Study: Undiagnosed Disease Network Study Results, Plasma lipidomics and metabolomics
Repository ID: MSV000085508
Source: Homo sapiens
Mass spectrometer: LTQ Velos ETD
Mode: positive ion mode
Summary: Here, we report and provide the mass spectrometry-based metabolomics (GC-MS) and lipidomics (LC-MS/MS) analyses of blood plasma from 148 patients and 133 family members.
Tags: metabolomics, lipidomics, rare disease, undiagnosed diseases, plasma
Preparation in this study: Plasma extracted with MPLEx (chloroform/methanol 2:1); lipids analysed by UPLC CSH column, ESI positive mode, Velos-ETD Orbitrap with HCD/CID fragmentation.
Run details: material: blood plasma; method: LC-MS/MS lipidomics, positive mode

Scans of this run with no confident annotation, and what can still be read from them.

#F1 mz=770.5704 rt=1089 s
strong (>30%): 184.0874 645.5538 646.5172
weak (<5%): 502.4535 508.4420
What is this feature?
Ion formula probably C43H81NO8P+.

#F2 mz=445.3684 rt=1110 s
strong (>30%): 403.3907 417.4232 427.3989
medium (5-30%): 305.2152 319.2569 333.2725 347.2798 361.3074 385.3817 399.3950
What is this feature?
Ion formula C29H49O3+; adduct and structure open. A better scan would help confirm this. Much of the strong signal is not assigned to this ion.

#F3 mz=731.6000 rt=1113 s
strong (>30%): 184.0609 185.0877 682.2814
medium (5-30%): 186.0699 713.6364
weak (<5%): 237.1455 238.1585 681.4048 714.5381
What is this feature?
Ion formula probably C41H82N2O6P+. The selected precursor is its M+2 isotope peak.

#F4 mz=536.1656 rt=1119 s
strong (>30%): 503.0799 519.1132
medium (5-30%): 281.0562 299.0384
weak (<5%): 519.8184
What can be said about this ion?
Likely siloxane background ion. A better scan would help confirm this. (p = 0.93)

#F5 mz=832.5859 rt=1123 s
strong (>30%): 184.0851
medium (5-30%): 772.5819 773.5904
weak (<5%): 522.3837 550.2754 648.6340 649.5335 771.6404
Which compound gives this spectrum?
Ion formula C48H83NO8P+; adduct and structure open. A better scan would help confirm this.

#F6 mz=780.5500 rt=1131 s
strong (>30%): 146.9822 [C2H5NaO4P+] 597.4870 721.4804 [C39H71NaO8P+ (loss of C3H9N)] 780.5531 [C42H80NNaO8P+ (precursor)]
medium (5-30%): 575.5046
weak (<5%): 465.2380 478.3304 495.8144 502.3298 555.8292
What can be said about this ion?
Ion C42H80NNaO8P+, likely [M+Na]+ of C42H80NO8P; structure open. (p = 0.83)

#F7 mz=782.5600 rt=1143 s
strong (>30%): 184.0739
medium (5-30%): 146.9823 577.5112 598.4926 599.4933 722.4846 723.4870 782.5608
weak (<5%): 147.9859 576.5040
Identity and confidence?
Ion formula probably C42H80NNaO8P+. The selected precursor is its M+2 isotope peak. (p = 0.61)

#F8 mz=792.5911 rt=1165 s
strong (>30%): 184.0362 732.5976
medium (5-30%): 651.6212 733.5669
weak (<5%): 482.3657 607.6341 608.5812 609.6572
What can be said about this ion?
Ion formula probably C46H83NO7P+.

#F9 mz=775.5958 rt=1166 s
strong (>30%): 146.9823 570.5491 592.5308 [C37H70NO4+] 716.5239 [C39H75NO8P+ (loss of C3H9N)]
medium (5-30%): 184.0739 [C5H15NO4P+] 474.2986 [C24H45NO6P+] 775.5976 [C42H84N2O8P+ (precursor)]
weak (<5%): 272.2974 427.2233 591.5245
Which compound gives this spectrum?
Ion formula probably C42H84N2O8P+. A better scan would help confirm this. (p = 0.75)

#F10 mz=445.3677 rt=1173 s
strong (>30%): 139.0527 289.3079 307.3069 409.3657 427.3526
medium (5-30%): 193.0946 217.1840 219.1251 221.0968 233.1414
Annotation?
Ion formula probably C29H49O3+. A better scan would help confirm this.

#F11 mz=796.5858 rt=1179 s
strong (>30%): 184.0383 [C4H11NO5P+] 736.5651 [C43H79NO6P+ (loss of C2H4O2)]
medium (5-30%): 737.5666
weak (<5%): 510.3964 526.3429 612.5509 613.5437 735.7734
Which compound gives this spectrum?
Ion C45H83NO8P+, likely [M+H]+ of C45H82NO8P; structure open. A better scan would help confirm this. (p = 0.93)

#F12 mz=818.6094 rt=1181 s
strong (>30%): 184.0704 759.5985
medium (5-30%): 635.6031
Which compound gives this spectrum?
Ion formula probably C48H85NO7P+. A better scan would help confirm this.

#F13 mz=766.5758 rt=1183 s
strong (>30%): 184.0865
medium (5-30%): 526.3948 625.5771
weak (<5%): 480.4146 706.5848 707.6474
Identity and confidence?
Ion formula probably C44H81NO7P+. (p = 0.62)

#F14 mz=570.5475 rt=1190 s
strong (>30%): 570.5488 [C35H72NO4+ (precursor)]
medium (5-30%): 95.0855 [C7H11+] 97.1015 [C7H13+] 109.1014 [C8H13+] 121.1015 [C9H13+] 123.1171 [C9H15+] 135.1173 [C10H15+] 225.2220 [C15H29O+] 254.2868 272.2973
Best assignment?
Ion formula probably C35H72NO4+. A better scan would help confirm this. (p = 0.64)

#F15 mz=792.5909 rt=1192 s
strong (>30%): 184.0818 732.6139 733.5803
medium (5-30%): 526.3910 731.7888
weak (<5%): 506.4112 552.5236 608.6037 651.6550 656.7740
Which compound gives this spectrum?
Ion formula probably C46H83NO7P+.

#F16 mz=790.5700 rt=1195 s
strong (>30%): 607.5088 731.5012 [C41H73NaO7P+ (loss of C3H9N)]
medium (5-30%): 146.9824 [C2H5NaO4P+] 585.5262 [C39H69O3+] 608.5121 732.5051 790.5756 [C44H82NNaO7P+ (precursor)]
weak (<5%): 586.5298
Best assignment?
Ion C44H82NNaO7P+, likely [M+Na]+ of C44H82NO7P; structure open. Class: Glycerophospholipids. (p = 0.77)

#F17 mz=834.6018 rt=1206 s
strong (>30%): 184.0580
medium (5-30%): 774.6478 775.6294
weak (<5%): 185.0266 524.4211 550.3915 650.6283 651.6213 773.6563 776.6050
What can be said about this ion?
Ion formula C48H85NO8P+; adduct and structure open. A better scan would help confirm this.

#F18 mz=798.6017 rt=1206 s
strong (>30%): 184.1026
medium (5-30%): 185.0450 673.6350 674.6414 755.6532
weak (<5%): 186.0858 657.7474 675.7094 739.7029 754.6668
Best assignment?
Ion formula probably C45H85NO8P+. A better scan would help confirm this.

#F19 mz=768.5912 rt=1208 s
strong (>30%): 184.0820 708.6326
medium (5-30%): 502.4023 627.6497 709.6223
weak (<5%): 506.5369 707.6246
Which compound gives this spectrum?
Ion formula probably C44H83NO7P+.

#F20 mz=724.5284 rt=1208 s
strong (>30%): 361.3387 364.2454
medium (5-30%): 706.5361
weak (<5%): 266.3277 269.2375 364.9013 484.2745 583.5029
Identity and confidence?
Ion formula probably C41H75NO7P+. A better scan would help confirm this.

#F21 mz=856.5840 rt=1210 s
strong (>30%): 146.9824 [C2H5NaO4P+] 673.5192
medium (5-30%): 651.5376 [C43H71O4+] 674.5244 797.5131 [C45H75NaO8P+ (loss of C3H9N)]
weak (<5%): 469.2714 513.2400 [C27H39NaO6P+] 652.5419 798.5153 856.5873 [C48H84NNaO8P+ (precursor)]
Best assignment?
A weak lead: PC 40:6, C48H84NO8P, [M+Na]+. (p = 0.61)

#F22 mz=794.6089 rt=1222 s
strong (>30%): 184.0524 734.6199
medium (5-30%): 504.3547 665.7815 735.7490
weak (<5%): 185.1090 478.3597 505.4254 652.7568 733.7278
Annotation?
A weak lead: PC O-38:5, C46H84NO7P, [M+H]+. This ion alone may not settle the call. (p = 0.53)

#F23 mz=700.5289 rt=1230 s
strong (>30%): 364.2861 [C22H38NO3+]
medium (5-30%): 337.2953 682.5817
weak (<5%): 266.3289 388.2467 559.5460
Annotation?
Ion formula C39H75NO7P+; adduct and structure open. Class: Glycerophospholipids. A better scan would help confirm this. (p = 0.97)

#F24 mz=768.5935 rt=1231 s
strong (>30%): 184.0426 627.5992
medium (5-30%): 709.5411 [C41H76NO6P+•]
weak (<5%): 480.3651 528.3893 585.6039 628.2980 708.6213
Which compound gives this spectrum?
Ion formula probably C44H83NO7P+. A better scan would help confirm this. (p = 0.60)

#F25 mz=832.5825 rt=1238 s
strong (>30%): 146.9821 [C2H5NaO4P+] 649.5181
medium (5-30%): 341.3059 [C21H41O3+] 489.2389 [C25H39NaO6P+] 627.5362 773.5106 [C43H75NaO8P+ (loss of C3H9N)]
weak (<5%): 203.1798 469.2698 832.5844 [C46H84NNaO8P+ (precursor)]
Identity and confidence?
A weak lead: PC 38:4, C46H84NO8P, [M+Na]+. (p = 0.50)

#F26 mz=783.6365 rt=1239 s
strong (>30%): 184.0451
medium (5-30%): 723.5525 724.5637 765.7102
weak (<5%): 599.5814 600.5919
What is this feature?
Ion formula probably C45H88N2O6P+. A better scan would help confirm this.

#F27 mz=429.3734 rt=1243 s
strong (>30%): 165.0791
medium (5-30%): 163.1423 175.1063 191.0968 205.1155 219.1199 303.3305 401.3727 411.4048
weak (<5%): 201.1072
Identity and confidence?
Ion formula C29H49O2+; adduct and structure open. A better scan would help confirm this. Much of the strong signal is not assigned to this ion.

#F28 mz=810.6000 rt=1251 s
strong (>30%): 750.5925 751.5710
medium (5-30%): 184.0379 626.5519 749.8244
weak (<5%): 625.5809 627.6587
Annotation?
Ion formula probably C46H85NO8P+.

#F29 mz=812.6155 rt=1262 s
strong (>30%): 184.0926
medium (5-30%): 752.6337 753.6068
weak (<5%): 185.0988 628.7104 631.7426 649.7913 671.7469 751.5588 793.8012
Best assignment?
Ion formula probably C46H87NO8P+. A better scan would help confirm this.

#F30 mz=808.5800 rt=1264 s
strong (>30%): 146.9823 [C2H5NaO4P+] 603.5364 625.5181 749.5114 [C41H75NaO8P+ (loss of C3H9N)]
medium (5-30%): 184.0739 808.5862 [C44H84NNaO8P+ (precursor)]
weak (<5%): 465.2389 524.3127 626.5269
Annotation?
Ion formula probably C44H84NNaO8P+. Class: Glycerophospholipids. (p = 0.64)

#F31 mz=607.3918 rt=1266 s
strong (>30%): 495.2672 [C30H40O4P+]
medium (5-30%): 439.2044 [C26H32O4P+] 551.3305 [C34H48O4P+ (loss of C4H8)]
weak (<5%): 383.1415 607.3941 [C38H56O4P+ (precursor)]
Which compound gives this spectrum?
Ion C38H56O4P+, likely [M+H]+ of C38H55O4P; structure open. Class: Organic phosphoric acids and derivatives. (p = 0.88).
Possible structures for C38H55O4P [M+H]+ (probability): 16% CC(C)(C)c1ccc(OP(=O)(Oc2ccc(C(C)(C)C)cc2C(C)(C)C)Oc2ccc(C(C)(C)C)cc2C(C)(C)C)cc1 (in silico); 4% (2-tert-butylphenyl) bis(2,4-ditert-butylphenyl) phosphate, CC(C)(C)c1ccc(OP(=O)(Oc2ccccc2C(C)(C)C)Oc2ccc(C(C)(C)C)cc2C(C)(C)C)c(C(C)(C)C)c1; 80% other

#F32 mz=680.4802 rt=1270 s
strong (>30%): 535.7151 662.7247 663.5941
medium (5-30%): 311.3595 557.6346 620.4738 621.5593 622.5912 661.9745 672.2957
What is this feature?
Ion formula probably C42H67NO4P+. This ion alone may not settle the call. Much of the strong signal is not assigned to this ion.

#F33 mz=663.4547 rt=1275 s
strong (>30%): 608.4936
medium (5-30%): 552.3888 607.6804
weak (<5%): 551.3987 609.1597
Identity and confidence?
Ion formula C42H64O4P+; adduct and structure open. A better scan would help confirm this. Much of the strong signal is not assigned to this ion.

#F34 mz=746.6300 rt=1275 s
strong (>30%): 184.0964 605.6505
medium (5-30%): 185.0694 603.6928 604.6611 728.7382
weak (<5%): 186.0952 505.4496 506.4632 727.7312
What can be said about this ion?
Formula candidates: C46H84NO6+, score 0.68. The first would be C46H80O6 as [M+NH4]+. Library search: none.
